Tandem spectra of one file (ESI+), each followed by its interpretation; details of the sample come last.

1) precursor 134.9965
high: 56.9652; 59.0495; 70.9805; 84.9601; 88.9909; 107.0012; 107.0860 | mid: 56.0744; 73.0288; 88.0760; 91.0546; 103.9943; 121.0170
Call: Likely metal adduct ion. Elutes at 11.4 min. CE 35.

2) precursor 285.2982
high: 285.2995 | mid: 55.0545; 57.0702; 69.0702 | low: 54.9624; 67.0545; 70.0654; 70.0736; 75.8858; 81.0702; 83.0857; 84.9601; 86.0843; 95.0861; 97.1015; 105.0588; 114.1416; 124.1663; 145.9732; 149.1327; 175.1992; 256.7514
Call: Composition C18H38NO+; not identified further. What was isolated is the M+1 isotope of that ion. Elutes at 11.4 min. CE 35.

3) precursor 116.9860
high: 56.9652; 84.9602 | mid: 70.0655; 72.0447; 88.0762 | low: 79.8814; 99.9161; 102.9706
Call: Likely inorganic or metal-containing ion. This scan alone may not settle the call. Elutes at 11.4 min. CE 35.

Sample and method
Species: Vibrio cholerae
Mass spectrometer: Thermo Fusion Orbitrap
Study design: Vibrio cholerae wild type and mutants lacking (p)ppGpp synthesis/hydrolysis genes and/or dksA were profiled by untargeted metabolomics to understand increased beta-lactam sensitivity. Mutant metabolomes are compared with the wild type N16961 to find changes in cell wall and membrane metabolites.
Method: rp pos
Genotype: wild type
Strain: N16961 background
Material: bacterial cells
This injection: sample source: Bacterial origin
Dataset: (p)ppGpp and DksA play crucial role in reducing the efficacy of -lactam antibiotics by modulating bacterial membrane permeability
